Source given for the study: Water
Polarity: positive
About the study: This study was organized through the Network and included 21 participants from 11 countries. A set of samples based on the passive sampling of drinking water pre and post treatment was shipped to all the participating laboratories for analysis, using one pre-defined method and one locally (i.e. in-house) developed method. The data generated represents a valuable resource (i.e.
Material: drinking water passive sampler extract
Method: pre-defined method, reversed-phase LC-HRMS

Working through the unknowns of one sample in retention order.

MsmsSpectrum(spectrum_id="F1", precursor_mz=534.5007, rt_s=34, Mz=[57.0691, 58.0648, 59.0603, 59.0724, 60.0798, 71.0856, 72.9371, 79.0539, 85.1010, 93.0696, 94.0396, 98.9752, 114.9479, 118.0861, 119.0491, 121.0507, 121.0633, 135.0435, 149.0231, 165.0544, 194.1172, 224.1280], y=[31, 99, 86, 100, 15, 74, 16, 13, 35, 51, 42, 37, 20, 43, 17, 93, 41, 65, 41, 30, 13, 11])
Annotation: Fragments with one fitting formula: 149.0231 C8H5O3+, 118.0861 C5H12NO2+, 94.0396 C4H4N3+, 93.0696 C7H9+, 85.1010 C6H13+, 79.0539 C6H7+, 71.0856 C5H11+, 59.0603 C2H7N2+, 58.0648 C3H8N+. Formula: undetermined. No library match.

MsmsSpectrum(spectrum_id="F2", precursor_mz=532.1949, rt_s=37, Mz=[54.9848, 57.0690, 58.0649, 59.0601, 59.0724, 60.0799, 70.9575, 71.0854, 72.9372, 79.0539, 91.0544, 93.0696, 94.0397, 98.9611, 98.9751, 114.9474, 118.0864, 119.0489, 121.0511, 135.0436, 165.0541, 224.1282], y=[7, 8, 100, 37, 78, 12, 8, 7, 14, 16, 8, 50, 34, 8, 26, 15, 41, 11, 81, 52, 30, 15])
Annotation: Fragments with one fitting formula: 119.0489 C8H7O+, 118.0864 C5H12NO2+, 94.0397 C4H4N3+, 93.0696 C7H9+, 91.0544 C7H7+, 79.0539 C6H7+, 71.0854 C5H11+, 59.0601 C2H7N2+, 58.0649 C3H8N+. Formula: undetermined. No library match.

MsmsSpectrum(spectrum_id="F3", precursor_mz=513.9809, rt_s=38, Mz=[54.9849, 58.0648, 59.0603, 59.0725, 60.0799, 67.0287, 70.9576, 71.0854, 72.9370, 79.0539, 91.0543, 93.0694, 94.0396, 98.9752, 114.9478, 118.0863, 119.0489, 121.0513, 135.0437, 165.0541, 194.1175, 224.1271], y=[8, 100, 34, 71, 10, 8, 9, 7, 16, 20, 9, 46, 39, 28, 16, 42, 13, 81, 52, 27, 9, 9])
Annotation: Fragments with one fitting formula: 119.0489 C8H7O+, 118.0863 C5H12NO2+, 94.0396 C4H4N3+, 91.0543 C7H7+, 79.0539 C6H7+, 71.0854 C5H11+, 67.0287 C3H3N2+, 59.0603 C2H7N2+, 58.0648 C3H8N+. Formula: undetermined. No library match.
